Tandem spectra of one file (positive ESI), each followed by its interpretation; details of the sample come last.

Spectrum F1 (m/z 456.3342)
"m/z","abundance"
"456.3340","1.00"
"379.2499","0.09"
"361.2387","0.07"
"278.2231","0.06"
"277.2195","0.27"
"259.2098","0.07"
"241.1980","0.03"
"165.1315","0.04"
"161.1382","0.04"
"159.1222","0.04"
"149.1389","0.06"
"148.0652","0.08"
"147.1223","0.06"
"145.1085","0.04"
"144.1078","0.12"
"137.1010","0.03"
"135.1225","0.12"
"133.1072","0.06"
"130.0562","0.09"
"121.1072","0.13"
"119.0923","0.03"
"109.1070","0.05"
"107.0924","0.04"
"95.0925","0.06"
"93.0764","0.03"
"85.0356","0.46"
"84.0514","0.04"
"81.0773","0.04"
Tentative composition C25H46NO6+. It comes off at 337 s.

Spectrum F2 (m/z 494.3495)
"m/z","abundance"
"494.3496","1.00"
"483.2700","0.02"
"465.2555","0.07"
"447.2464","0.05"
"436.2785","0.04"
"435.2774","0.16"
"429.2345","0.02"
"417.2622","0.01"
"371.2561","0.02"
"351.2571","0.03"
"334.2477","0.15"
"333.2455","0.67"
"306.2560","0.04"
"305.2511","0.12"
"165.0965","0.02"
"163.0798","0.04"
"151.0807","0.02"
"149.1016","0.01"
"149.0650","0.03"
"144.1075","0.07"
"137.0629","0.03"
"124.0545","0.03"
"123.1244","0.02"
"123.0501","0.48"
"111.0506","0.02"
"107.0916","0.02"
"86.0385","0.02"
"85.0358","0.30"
Tentative composition C28H48NO6+. A better scan would help confirm this. It comes off at 341 s.

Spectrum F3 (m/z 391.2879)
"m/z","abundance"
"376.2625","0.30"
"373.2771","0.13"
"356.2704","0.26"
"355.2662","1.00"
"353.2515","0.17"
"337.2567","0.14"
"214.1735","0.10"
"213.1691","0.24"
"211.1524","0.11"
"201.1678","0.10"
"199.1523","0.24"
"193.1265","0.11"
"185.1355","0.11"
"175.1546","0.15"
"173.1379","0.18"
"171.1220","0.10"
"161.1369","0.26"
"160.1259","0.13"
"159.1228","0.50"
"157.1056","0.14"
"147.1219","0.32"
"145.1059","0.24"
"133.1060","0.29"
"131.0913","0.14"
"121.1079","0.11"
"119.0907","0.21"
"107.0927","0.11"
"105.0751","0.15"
C24H39O4+; most likely C24H38O4 as [M+H]+. No structure assigned. Much of the strong signal is not assigned to this ion. It comes off at 341 s.

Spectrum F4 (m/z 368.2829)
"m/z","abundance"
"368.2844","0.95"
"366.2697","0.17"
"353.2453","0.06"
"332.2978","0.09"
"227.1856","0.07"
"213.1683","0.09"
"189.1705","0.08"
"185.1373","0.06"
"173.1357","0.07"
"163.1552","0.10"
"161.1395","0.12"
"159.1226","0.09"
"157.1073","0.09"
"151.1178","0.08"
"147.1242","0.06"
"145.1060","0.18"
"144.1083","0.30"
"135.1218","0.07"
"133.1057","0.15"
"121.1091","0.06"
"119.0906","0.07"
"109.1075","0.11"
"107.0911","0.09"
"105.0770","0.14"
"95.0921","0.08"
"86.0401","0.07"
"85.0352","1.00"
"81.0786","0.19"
Tentative composition C21H38NO4+. Much of the strong signal is not assigned to this ion. It comes off at 341 s.

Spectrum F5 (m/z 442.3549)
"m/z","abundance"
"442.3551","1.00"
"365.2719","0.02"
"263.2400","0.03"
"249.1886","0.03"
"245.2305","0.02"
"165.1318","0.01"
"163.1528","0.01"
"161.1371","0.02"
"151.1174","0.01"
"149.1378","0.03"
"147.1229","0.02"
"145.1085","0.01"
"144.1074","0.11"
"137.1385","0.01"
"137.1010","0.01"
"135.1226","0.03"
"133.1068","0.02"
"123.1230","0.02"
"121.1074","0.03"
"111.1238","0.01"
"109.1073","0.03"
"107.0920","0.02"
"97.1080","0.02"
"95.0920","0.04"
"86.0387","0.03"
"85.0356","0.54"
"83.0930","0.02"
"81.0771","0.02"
Tentative composition C25H48NO5+. It comes off at 342 s.

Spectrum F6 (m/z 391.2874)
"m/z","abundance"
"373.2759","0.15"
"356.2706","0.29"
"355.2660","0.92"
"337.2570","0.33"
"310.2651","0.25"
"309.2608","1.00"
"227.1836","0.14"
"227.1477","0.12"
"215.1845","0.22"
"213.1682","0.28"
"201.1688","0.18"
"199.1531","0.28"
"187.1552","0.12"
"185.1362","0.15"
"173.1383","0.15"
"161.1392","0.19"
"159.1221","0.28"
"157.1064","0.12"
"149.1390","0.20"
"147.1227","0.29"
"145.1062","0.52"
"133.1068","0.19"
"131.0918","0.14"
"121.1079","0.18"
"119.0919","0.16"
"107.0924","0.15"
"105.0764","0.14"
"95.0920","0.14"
C24H39O4+; most likely C24H38O4 as [M+H]+. No structure assigned. Much of the strong signal is not assigned to this ion. It comes off at 347 s.

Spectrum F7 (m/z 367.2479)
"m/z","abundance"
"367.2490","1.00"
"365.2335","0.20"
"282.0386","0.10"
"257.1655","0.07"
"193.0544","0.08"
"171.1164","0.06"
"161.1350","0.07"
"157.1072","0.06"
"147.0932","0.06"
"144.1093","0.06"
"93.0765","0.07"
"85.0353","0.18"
Tentative composition C21H35O5+. A better scan would help confirm this. It comes off at 356 s.

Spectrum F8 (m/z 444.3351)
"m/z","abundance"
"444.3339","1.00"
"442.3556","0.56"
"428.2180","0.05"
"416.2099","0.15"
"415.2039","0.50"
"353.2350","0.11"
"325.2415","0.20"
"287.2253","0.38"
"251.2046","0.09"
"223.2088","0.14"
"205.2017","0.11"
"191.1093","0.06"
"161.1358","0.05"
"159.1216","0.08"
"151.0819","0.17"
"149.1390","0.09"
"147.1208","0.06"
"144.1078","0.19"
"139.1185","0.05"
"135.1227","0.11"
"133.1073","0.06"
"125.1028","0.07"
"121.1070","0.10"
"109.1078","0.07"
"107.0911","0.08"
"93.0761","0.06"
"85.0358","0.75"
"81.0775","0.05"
Tentative composition C24H46NO6+. It comes off at 360 s.

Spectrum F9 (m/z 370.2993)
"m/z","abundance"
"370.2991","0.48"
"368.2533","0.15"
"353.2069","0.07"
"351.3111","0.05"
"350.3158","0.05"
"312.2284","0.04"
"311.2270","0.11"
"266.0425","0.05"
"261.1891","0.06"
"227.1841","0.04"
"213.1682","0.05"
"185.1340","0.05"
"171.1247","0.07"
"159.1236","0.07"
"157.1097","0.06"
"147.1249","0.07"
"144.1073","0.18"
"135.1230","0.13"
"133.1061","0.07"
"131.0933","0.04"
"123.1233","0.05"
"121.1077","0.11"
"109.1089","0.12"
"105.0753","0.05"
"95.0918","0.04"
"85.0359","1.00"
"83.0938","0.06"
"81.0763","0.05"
The ion is C21H40NO4+. A better scan would help confirm this. It comes off at 362 s.

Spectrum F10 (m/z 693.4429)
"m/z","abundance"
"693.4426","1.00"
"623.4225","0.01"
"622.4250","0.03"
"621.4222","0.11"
C33H66NaO13+; most likely C33H66O13 as [M+Na]+. No structure assigned. This ion alone may not settle the call. It comes off at 363 s.

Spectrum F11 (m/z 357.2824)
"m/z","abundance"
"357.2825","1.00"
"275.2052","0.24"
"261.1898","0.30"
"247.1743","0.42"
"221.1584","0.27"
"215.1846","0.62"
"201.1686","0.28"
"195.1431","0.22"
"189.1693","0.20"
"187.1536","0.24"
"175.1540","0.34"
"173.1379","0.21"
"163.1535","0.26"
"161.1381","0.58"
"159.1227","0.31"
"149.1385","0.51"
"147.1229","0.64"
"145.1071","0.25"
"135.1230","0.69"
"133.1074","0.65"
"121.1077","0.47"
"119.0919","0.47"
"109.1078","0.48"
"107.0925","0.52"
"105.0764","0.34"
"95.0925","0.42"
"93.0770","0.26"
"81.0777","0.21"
Tentative composition C24H37O2+. A better scan would help confirm this. Much of the strong signal is not assigned to this ion. It comes off at 367 s.

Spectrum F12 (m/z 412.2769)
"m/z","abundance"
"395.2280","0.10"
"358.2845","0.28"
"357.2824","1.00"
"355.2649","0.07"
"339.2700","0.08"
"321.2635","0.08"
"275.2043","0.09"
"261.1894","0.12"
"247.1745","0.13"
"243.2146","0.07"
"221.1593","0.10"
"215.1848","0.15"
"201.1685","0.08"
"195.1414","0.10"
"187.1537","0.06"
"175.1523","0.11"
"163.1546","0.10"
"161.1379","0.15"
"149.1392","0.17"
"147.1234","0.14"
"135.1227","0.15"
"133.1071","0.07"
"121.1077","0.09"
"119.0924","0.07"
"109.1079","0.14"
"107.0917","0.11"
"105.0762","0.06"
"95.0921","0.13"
By mass alone: 149.1392 C5H17N4O+. It comes off at 367 s.

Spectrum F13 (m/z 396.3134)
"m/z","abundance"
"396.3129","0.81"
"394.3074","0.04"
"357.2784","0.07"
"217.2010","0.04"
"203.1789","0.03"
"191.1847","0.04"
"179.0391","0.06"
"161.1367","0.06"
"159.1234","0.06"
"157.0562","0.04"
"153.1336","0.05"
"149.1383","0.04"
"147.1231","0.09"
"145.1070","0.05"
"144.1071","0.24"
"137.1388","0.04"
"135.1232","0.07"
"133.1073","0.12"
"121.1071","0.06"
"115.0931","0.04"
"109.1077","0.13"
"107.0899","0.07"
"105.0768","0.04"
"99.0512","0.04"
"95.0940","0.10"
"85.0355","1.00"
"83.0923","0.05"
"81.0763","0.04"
Tentative composition C23H42NO4+. A better scan would help confirm this. It comes off at 373 s.

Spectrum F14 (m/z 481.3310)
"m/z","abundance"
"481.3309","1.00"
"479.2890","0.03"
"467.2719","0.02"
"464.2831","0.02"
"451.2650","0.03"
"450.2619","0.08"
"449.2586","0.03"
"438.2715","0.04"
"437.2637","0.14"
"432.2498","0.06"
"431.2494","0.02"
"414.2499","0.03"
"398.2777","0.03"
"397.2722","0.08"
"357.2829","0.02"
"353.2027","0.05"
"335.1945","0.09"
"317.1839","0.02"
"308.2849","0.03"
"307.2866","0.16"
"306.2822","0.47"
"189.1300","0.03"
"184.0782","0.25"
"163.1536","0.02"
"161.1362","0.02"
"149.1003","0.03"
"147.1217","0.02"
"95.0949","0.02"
Formula candidates: C26H45N2O6+ (63% of fragment height). It comes off at 374 s.

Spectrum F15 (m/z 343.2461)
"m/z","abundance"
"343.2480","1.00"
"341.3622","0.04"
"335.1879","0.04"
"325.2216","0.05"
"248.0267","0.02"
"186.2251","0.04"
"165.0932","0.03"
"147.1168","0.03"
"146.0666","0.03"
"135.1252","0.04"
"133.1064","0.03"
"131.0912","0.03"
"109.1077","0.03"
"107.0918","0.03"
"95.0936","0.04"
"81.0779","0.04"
Tentative composition C19H35O5+. A better scan would help confirm this. It comes off at 377 s.

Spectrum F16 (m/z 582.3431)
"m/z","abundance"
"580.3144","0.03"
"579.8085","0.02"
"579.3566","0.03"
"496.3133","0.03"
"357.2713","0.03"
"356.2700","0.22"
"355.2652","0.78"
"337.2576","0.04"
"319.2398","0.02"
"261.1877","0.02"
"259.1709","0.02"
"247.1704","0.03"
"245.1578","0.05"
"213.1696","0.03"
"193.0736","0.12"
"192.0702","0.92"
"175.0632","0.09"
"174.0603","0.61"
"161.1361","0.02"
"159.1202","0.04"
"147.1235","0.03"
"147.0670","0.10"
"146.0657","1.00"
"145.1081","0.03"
The ion is C34H48NO7+. A better scan would help confirm this. It comes off at 377 s.

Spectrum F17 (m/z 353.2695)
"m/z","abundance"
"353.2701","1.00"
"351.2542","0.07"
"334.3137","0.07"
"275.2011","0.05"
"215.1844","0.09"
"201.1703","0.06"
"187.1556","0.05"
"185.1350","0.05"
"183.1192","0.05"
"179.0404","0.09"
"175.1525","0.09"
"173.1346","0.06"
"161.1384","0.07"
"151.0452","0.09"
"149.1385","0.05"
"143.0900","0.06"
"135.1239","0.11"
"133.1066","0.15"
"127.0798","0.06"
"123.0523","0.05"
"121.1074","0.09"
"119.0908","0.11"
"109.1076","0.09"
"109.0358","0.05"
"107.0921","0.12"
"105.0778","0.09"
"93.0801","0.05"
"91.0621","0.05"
Tentative composition C21H37O4+. A better scan would help confirm this. It comes off at 380 s.

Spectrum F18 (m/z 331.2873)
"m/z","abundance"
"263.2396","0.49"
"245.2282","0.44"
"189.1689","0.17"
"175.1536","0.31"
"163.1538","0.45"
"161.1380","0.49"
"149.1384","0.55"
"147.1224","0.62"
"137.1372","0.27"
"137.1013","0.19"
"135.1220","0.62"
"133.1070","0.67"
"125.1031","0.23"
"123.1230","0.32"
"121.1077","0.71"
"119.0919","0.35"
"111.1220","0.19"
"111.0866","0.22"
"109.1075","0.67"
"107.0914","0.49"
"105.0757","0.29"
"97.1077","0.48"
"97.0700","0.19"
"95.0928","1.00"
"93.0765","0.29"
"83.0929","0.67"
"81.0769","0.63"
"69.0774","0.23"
The ion is C19H39O4+. A better scan would help confirm this. Much of the strong signal is not assigned to this ion. It comes off at 382 s.

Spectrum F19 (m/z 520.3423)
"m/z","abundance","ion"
"520.3417","0.19","precursor"
"502.3335","0.04",""
"337.2771","0.03",""
"258.1148","0.03",""
"185.0816","0.07",""
"184.0785","1.00","C12H10NO+"
"125.0058","0.07",""
"104.1137","0.24",""
"86.1036","0.05",""
C26H51NO7P+; most likely C26H50NO7P as [M+H]+. No structure assigned. It comes off at 385 s.

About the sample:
Organism: Mus musculus
Instrument: impact
Method: LC-MS C18 positive ESI, maXis Impact
Latitude and longitude as deposited: 32.84 N, 117.26 W
Time: day 17 post-infection
Infection phase: post
Material: feces
Health: Chagas disease (infected)
Treatment: Trypanosoma cruzi infection (CL+Luc)
Extract: 50% methanol
MassIVE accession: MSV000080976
